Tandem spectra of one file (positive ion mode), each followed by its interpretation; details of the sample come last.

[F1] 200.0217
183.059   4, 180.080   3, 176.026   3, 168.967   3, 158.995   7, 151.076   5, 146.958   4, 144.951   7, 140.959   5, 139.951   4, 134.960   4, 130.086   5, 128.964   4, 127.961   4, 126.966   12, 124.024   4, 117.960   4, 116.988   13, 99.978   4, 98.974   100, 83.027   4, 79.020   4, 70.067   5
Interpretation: Likely inorganic or metal-containing ion. Eluted at 40 s.

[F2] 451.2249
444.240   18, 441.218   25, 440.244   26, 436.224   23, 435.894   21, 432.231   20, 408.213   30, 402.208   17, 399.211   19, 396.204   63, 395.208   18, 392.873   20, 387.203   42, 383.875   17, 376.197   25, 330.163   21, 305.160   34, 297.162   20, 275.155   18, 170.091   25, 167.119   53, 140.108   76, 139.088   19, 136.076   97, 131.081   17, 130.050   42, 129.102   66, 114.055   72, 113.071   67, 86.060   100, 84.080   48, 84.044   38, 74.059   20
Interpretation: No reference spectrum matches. No formula scored well. By mass alone: 136.076 C8H10NO+, 114.055 C5H8NO2+, 86.060 C4H8NO+. Eluted at 122 s.

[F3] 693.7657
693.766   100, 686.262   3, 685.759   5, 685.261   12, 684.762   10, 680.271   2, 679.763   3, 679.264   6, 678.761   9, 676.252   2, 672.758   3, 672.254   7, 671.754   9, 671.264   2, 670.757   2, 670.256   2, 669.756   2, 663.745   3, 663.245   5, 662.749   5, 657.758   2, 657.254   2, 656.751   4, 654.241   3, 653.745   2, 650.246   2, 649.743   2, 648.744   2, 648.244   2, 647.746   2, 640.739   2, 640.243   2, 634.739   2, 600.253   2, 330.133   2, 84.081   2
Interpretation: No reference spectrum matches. No formula scored well. Neutral losses: CH3NO to 648.744. By mass alone: 84.081 C5H10N+. Eluted at 122 s.

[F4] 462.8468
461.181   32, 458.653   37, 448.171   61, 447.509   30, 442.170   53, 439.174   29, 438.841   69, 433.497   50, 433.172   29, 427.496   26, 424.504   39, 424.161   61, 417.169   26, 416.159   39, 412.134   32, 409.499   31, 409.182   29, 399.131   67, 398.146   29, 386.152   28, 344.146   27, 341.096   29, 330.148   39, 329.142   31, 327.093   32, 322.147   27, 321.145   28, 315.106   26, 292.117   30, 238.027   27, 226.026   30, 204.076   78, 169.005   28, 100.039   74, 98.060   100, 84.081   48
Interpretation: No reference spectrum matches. No formula scored well. By mass alone: 100.039 C4H6NO2+, 84.081 C5H10N+. Eluted at 123 s.

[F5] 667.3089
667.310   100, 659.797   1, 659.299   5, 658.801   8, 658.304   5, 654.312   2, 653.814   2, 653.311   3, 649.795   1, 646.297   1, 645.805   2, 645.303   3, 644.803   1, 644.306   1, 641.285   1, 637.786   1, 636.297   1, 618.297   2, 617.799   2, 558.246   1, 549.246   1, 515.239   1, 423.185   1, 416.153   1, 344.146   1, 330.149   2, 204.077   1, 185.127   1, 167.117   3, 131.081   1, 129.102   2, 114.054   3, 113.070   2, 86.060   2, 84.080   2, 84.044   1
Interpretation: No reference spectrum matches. No formula scored well. By mass alone: 167.117 C9H15N2O+, 114.054 C5H8NO2+, 84.080 C5H10N+. Eluted at 127 s.

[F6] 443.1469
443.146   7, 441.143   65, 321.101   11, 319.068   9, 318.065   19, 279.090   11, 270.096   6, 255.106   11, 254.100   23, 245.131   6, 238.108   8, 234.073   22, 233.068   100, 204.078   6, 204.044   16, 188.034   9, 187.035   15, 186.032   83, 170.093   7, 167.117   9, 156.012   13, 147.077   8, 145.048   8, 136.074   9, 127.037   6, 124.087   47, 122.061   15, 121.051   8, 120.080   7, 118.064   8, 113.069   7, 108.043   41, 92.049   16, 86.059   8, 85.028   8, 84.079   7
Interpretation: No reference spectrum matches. No formula scored well. By mass alone: 118.064 C8H8N+, 92.049 C6H6N+, 85.028 C4H5O2+. Eluted at 128 s.

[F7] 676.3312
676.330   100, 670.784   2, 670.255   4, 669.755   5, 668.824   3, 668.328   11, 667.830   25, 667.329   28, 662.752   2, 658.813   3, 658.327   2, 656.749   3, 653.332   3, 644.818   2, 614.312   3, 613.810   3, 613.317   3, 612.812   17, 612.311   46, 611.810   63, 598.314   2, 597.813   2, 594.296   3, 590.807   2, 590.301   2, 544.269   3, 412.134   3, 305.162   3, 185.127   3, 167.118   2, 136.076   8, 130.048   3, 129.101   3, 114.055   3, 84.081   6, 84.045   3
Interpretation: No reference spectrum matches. No formula scored well. Neutral losses: CH2O2 + H2O to 612.311. By mass alone: 136.076 C8H10NO+, 130.048 C5H8NO3+, 84.081 C5H10N+. Eluted at 128 s.

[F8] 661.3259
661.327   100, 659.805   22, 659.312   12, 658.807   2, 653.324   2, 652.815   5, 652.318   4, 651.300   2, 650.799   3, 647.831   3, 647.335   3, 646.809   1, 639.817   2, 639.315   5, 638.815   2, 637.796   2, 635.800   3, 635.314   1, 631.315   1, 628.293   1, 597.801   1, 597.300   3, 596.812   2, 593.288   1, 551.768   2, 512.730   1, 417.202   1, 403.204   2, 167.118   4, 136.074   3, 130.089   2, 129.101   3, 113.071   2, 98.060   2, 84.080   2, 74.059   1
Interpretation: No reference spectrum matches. No formula scored well. By mass alone: 167.118 C9H15N2O+, 113.071 C5H9N2O+, 84.080 C5H10N+. Eluted at 129 s.

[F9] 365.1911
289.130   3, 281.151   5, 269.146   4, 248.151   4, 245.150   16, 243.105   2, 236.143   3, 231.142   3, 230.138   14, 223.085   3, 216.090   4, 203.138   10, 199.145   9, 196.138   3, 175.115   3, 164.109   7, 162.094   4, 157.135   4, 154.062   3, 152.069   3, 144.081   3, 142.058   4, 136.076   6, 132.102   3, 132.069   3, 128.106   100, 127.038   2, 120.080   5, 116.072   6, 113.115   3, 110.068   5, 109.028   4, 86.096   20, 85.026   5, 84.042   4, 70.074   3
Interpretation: Tentative composition C15H29N2O8+. The call may need more than this one scan. Eluted at 137 s.

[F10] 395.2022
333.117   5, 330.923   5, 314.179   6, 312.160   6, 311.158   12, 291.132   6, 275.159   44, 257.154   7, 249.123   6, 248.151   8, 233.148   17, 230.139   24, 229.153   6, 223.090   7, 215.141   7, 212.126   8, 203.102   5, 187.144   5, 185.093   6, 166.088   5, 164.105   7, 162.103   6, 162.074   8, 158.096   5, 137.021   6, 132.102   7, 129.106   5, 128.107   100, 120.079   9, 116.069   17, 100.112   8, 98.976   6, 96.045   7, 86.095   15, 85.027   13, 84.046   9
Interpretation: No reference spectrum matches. No formula scored well. Neutral losses: C6H10O5 to 233.148. By mass alone: 128.107 C7H14NO+, 86.095 C5H12N+, 85.027 C4H5O2+. Eluted at 139 s.

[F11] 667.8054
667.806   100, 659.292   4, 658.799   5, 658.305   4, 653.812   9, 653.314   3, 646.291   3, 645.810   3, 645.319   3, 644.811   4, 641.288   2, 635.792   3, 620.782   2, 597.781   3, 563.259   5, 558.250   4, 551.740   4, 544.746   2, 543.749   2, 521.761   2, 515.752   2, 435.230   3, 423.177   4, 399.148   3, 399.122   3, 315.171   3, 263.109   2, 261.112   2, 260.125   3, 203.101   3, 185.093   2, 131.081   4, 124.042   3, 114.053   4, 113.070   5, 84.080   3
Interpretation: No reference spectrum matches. No formula scored well. By mass alone: 131.081 C5H11N2O2+, 113.070 C5H9N2O+, 84.080 C5H10N+. Eluted at 143 s.

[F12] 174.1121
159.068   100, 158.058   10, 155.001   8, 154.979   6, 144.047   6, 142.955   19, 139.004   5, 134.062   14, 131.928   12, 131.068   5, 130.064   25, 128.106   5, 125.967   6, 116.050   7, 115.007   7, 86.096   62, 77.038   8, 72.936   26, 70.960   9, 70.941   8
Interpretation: Ion C8H16NO3+, likely [M+H]+ of C8H15NO3; structure open. Much of the strong signal is not assigned to this ion. Eluted at 161 s.

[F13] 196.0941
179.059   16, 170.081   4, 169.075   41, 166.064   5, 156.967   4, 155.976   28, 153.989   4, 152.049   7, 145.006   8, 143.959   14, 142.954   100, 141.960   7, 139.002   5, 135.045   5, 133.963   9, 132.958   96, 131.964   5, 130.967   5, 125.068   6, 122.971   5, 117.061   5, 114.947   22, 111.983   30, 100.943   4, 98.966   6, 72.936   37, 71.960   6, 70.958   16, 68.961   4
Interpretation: Ion formula C8H15NNaO3+; adduct and structure open. This ion alone may not settle the call. Much of the strong signal is not assigned to this ion. Eluted at 162 s.

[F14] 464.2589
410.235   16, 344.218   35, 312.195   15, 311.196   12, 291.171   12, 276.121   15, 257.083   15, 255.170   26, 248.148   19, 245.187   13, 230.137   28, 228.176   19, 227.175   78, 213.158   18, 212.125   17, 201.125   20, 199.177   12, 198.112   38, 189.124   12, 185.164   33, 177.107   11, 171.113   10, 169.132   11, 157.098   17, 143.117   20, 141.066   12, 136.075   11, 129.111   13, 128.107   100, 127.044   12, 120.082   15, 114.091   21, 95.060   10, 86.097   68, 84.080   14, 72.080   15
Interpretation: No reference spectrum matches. No formula scored well. By mass alone: 114.091 C6H12NO+, 84.080 C5H10N+, 72.080 C4H10N+. Eluted at 175 s.

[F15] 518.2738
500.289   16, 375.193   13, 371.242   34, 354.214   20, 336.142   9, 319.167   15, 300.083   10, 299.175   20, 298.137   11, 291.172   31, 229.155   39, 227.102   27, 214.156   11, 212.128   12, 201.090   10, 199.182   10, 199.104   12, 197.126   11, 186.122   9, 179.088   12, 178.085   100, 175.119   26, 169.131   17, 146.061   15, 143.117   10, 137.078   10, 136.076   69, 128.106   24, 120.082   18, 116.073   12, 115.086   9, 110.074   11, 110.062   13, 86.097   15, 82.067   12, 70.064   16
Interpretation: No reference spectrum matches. No formula scored well. By mass alone: 136.076 C8H10NO+, 86.097 C5H12N+, 70.064 C4H8N+. Eluted at 187 s.

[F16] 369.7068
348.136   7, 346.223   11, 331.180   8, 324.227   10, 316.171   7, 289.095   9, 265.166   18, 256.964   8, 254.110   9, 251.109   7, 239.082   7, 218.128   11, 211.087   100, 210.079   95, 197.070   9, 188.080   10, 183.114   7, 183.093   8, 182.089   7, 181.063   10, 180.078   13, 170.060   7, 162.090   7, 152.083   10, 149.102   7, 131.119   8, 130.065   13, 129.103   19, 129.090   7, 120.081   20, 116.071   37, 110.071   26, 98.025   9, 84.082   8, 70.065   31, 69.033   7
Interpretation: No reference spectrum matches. No formula scored well. By mass alone: 130.065 C9H8N+, 116.071 C5H10NO2+, 70.065 C4H8N+. Eluted at 188 s.

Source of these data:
Species: Pseudomonas aeruginosa
Mass spectrometer: impact
This injection: strain: PAO1; setting: static 24-well plate, 37 C; time: 72 h; porcine gastric mucin: none; medium: SCFM1 artificial sputum medium
Dataset: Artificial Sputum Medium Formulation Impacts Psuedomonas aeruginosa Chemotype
Keywords: artificial sputum medium, ASM, Biofilm
